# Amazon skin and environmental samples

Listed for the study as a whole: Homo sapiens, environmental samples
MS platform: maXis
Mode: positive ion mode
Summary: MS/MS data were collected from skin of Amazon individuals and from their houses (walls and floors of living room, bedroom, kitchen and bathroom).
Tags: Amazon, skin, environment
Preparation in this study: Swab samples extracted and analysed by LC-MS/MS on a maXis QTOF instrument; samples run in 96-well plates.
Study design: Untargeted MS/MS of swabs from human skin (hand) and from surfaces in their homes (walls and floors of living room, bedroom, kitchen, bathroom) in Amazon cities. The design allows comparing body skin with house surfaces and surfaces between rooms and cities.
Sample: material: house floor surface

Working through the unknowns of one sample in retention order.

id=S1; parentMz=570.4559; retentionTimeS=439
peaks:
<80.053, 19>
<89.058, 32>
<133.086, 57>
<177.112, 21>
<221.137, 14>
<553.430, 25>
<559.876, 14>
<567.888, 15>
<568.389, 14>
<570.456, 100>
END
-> Losses from the precursor: NH3 to 553.430. Formula: undetermined. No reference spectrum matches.

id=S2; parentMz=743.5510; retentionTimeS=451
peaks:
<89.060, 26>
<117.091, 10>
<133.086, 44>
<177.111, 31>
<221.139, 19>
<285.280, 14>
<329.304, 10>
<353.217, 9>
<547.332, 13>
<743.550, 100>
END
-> Tentatively CCCCCCCCCCCCCCOCCOCCOCCOCCOCCOCCOCCOCCOCCOCCOCCOCCO or a related isomer (C38H78O13, [M+H]+). Likely class: Organooxygen compounds. Estimated probability 0.50.
Chance of each structure for C38H78O13 [M+H]+: CCCCCCCCCCCCCCOCCOCCOCCOCCOCCOCCOCCOCCOCCOCCOCCOCCO, p=0.27; something else, p=0.73
Fragment ions: 89.060: C4H9O2+; 117.091: C6H13O2+; 133.086: C6H13O3+; 177.111: C8H17O4+; 221.139: C10H21O5+; 285.280: C18H37O2+; 329.304: C20H41O3+; 353.217: C16H33O8+; 547.332: C24H51O13+; 743.550: precursor

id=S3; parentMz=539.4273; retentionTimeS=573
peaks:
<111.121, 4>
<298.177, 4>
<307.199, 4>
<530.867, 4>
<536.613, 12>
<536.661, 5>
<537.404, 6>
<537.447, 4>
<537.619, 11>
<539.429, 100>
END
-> Formula: undetermined. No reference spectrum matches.

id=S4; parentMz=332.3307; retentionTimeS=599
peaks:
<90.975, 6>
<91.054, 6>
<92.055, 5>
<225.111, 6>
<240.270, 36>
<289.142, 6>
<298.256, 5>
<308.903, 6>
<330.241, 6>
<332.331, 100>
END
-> Tentatively Benzyl-dimethyl-tetradecylammonium, CCCCCCCCCCCCCC[N+](C)(C)Cc1ccccc1 or a related isomer (C23H42N, [M]+).
